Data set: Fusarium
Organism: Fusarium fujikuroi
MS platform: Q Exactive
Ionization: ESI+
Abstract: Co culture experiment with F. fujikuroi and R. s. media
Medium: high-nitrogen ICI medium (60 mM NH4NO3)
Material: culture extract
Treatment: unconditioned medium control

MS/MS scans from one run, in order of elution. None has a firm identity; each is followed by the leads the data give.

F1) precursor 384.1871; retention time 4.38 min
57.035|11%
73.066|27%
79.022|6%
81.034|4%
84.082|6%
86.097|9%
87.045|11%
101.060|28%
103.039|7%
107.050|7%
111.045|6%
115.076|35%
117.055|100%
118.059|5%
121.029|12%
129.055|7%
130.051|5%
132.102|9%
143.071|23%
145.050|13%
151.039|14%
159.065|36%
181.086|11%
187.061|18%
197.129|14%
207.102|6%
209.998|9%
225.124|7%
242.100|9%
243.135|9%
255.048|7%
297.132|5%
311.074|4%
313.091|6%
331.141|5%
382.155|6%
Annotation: Small ions: 132.102 C6H14NO2+, 130.051 C5H8NO3+, 129.055 C6H9O3+, 117.055 C5H9O3+, 115.076 C6H11O2+, 111.045 C6H7O2+, 107.050 C7H7O+, 103.039 C4H7O3+, 101.060 C5H9O2+, 87.045 C4H7O2+, 86.097 C5H12N+, 84.082 C5H10N+, 73.066 C4H9O+. Formula candidates: C15H30NO10+ (score 0.36, explains 84%).

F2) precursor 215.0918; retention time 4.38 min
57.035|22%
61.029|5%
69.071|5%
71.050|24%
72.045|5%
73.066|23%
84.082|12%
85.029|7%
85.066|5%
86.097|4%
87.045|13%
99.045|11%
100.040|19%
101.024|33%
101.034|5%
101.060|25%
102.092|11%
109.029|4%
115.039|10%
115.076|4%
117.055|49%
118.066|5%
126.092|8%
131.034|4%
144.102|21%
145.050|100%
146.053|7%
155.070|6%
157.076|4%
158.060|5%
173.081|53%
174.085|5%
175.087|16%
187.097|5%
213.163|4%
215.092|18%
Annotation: Mass differences fit C2H2O to 173.081. Small ions: 118.066 C8H8N+, 117.055 C5H9O3+, 115.039 C5H7O3+, 101.060 C5H9O2+, 101.024 C4H5O3+, 99.045 C5H7O2+, 87.045 C4H7O2+, 85.066 C5H9O+, 85.029 C4H5O2+, 84.082 C5H10N+, 73.066 C4H9O+, 72.045 C3H6NO+.

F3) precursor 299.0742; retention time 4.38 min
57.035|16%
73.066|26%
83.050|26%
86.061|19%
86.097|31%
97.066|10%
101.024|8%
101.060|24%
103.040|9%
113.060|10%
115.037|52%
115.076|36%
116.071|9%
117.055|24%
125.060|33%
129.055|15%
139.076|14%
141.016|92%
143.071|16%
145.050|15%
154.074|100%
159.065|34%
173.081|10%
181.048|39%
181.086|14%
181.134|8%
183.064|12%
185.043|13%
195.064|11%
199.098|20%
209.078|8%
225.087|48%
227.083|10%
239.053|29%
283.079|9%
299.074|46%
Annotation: Small ions: 129.055 C6H9O3+, 125.060 C7H9O2+, 117.055 C5H9O3+, 116.071 C5H10NO2+, 115.076 C6H11O2+, 103.040 C4H7O3+, 101.060 C5H9O2+, 101.024 C4H5O3+, 97.066 C6H9O+, 86.097 C5H12N+, 86.061 C4H8NO+, 83.050 C5H7O+.

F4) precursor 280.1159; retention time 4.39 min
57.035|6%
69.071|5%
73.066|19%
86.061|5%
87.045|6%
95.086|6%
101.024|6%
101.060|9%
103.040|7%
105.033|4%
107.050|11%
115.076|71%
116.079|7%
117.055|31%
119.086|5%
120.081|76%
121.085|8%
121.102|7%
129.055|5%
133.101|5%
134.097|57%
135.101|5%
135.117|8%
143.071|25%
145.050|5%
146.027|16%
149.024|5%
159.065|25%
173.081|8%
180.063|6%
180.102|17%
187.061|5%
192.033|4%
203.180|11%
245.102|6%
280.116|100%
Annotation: Small ions: 134.097 C9H12N+, 129.055 C6H9O3+, 121.102 C9H13+, 120.081 C8H10N+, 119.086 C9H11+, 117.055 C5H9O3+, 115.076 C6H11O2+, 107.050 C7H7O+, 103.040 C4H7O3+, 101.060 C5H9O2+, 101.024 C4H5O3+, 95.086 C7H11+, 87.045 C4H7O2+, 86.061 C4H8NO+, 73.066 C4H9O+.

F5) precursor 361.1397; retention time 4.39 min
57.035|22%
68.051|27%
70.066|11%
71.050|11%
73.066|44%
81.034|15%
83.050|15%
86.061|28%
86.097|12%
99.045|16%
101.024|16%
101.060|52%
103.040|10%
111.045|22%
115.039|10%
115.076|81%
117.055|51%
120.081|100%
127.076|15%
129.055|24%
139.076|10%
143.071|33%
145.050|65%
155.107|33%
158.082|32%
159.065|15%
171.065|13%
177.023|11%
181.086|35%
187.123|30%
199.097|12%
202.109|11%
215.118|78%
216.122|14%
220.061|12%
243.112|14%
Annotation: Small ions: 158.082 C7H12NO3+, 139.076 C8H11O2+, 129.055 C6H9O3+, 127.076 C7H11O2+, 120.081 C8H10N+, 117.055 C5H9O3+, 115.076 C6H11O2+, 115.039 C5H7O3+, 111.045 C6H7O2+, 101.060 C5H9O2+, 101.024 C4H5O3+, 99.045 C5H7O2+, 86.097 C5H12N+, 86.061 C4H8NO+, 83.050 C5H7O+, 81.034 C5H5O+. Formula candidates: C18H21N2O6+ (score 0.16, explains 86%).

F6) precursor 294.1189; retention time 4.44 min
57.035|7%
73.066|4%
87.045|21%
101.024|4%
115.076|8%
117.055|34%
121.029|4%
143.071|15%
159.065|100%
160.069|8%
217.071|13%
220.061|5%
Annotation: Small ions: 117.055 C5H9O3+, 115.076 C6H11O2+, 87.045 C4H7O2+. Formula candidates: C11H20NO8+ (score 0.38, explains 79%).

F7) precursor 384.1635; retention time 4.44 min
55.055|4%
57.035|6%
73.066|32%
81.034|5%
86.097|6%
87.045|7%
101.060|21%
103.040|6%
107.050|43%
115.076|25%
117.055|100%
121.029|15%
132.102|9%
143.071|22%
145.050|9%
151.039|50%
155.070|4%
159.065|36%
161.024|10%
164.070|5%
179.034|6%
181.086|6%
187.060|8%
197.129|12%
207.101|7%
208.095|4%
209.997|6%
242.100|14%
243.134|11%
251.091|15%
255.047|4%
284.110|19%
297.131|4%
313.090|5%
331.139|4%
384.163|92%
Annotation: Small ions: 132.102 C6H14NO2+, 117.055 C5H9O3+, 115.076 C6H11O2+, 107.050 C7H7O+, 103.040 C4H7O3+, 101.060 C5H9O2+, 87.045 C4H7O2+, 86.097 C5H12N+, 81.034 C5H5O+. Formula candidates: C18H26NO8+ (score 0.13, explains 81%).

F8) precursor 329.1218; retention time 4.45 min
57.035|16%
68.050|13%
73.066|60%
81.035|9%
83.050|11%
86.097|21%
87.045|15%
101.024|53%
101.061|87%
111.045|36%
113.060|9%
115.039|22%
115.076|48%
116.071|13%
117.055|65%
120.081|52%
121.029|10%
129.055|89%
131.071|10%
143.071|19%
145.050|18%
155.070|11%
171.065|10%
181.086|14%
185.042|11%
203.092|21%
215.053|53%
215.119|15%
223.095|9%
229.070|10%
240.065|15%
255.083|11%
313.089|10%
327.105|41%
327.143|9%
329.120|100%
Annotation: Small ions: 131.071 C6H11O3+, 129.055 C6H9O3+, 120.081 C8H10N+, 117.055 C5H9O3+, 116.071 C5H10NO2+, 115.076 C6H11O2+, 115.039 C5H7O3+, 113.060 C6H9O2+, 111.045 C6H7O2+, 101.061 C5H9O2+, 101.024 C4H5O3+, 87.045 C4H7O2+, 86.097 C5H12N+, 83.050 C5H7O+, 81.035 C5H5O+, 68.050 C4H6N+.

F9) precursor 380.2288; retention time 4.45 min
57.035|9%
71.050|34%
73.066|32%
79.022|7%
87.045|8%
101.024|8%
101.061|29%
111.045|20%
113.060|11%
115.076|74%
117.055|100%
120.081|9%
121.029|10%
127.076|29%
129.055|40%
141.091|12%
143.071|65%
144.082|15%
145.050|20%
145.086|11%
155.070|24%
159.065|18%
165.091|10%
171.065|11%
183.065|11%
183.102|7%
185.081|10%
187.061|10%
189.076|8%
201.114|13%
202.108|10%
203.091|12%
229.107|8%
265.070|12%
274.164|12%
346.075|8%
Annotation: Small ions: 129.055 C6H9O3+, 127.076 C7H11O2+, 120.081 C8H10N+, 117.055 C5H9O3+, 115.076 C6H11O2+, 113.060 C6H9O2+, 111.045 C6H7O2+, 101.061 C5H9O2+, 101.024 C4H5O3+, 87.045 C4H7O2+. Formula candidates: C17H34NO8+ (score 0.13, explains 78%).

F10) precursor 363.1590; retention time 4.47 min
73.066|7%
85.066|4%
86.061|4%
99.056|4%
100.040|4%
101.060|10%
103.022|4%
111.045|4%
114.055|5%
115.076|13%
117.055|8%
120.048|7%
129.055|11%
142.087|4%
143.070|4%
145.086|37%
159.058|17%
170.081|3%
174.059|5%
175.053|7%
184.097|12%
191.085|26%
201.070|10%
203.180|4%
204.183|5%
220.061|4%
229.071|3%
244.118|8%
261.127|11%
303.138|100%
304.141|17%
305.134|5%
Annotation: Small ions: 145.086 C7H13O3+, 129.055 C6H9O3+, 117.055 C5H9O3+, 115.076 C6H11O2+, 101.060 C5H9O2+. Formula candidates: C15H27N2O6S+ (score 0.24, explains 87%).

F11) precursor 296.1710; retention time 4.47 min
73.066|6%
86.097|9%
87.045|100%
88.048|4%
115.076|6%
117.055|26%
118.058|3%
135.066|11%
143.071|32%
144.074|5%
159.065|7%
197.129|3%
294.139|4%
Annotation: Small ions: 117.055 C5H9O3+, 115.076 C6H11O2+, 87.045 C4H7O2+, 86.097 C5H12N+. Formula candidates: C12H26NO7+ (score 0.41, explains 67%).

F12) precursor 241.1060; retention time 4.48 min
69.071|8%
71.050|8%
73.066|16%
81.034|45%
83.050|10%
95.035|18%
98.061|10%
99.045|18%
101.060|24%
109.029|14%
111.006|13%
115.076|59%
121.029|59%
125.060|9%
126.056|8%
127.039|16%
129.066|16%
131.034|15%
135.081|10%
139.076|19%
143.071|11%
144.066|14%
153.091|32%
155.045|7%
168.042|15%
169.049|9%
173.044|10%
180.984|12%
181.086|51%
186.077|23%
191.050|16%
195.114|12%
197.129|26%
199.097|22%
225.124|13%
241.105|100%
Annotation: Mass differences fit C2H2O to 199.097, C2H4O2 to 181.086, C5H8 to 173.044. Small ions: 135.081 C9H11O+, 127.039 C6H7O3+, 125.060 C7H9O2+, 115.076 C6H11O2+, 109.029 C6H5O2+, 101.060 C5H9O2+, 99.045 C5H7O2+, 98.061 C5H8NO+, 95.035 C3H3N4+, 83.050 C5H7O+.

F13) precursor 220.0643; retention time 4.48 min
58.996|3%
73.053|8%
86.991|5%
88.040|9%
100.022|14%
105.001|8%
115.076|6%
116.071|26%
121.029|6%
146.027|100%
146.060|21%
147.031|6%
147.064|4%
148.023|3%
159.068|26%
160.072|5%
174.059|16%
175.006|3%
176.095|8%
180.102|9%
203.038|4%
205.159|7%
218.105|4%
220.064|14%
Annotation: Tentatively CCOC(=O)C1(C)NC(C(=O)O)CS1 (C8H13NO4S, [M+H]+). (p = 0.54).
Structure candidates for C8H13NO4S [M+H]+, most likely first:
- CCOC(=O)C1(C)NC(C(=O)O)CS1 (54%)
- not listed (46%)
Peak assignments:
- 86.991: C3H3OS+
- 88.040: C3H6NO2+
- 100.022: C4H6NS+
- 105.001: C3H5O2S+
- 115.076: C6H11O2+
- 116.071: C5H10NO2+
- 121.029: C7H5O2+ (loss of CH9NO2S)
- 146.027: C5H8NO2S+ (loss of C3H6O2)
- 174.059: C7H12NO2S+ (loss of CH2O2)
- 220.064: precursor

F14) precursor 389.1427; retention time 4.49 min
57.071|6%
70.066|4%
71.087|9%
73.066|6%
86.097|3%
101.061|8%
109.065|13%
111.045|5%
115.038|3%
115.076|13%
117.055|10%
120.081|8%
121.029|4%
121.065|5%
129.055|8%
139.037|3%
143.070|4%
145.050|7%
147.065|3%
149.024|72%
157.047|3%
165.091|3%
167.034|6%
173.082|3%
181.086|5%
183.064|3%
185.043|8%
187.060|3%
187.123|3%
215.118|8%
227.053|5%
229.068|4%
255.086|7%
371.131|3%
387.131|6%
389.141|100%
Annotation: Small ions: 129.055 C6H9O3+, 121.065 C8H9O+, 120.081 C8H10N+, 117.055 C5H9O3+, 115.076 C6H11O2+, 111.045 C6H7O2+, 109.065 C7H9O+, 101.061 C5H9O2+. Formula candidates: C16H22N4NaO6+ (score 0.10, explains 83%).

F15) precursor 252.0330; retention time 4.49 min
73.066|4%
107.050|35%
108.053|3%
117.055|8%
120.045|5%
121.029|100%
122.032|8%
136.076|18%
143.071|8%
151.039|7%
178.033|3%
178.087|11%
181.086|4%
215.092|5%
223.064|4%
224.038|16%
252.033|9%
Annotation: Mass differences fit CO to 224.038. Formula candidates: C8H11FNO5S+ (score 0.75, explains 57%); C11H10NO4S+ (score 0.25, explains 63%). The first would be C8H10FNO5S as [M+H]+. If C8H11FNO5S+: peaks explained: 151.039 C8H7O3+, 136.076 C8H10NO+, 117.055 C5H9O3+, 73.066 C4H9O+.

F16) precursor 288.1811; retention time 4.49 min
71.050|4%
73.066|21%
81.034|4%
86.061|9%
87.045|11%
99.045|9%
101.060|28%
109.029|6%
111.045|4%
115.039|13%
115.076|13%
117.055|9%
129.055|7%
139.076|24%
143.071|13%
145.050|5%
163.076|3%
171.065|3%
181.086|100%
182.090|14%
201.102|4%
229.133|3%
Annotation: Small ions: 129.055 C6H9O3+, 117.055 C5H9O3+, 115.076 C6H11O2+, 115.039 C5H7O3+, 101.060 C5H9O2+, 99.045 C5H7O2+, 87.045 C4H7O2+, 86.061 C4H8NO+, 73.066 C4H9O+. Formula candidates: C14H26NO5+ (score 0.20, explains 72%).
